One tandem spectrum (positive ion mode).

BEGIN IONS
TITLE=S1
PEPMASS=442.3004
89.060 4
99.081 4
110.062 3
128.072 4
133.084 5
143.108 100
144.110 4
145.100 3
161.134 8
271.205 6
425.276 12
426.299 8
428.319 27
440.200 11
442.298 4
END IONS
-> Low-mass fragments fit 143.108 C8H15O2+. Candidate ion formulas, none certain: C20H44NO9+ 0.30. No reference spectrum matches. RT = 179 s

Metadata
Sample origin: Homo sapiens
Instrument: maXis
Sample metadata: material: feces (swab extract); extract: 90% ethanol-water
Project: AMG Veg 500 09222016
Tags: fecal, American Gut, plant eaters
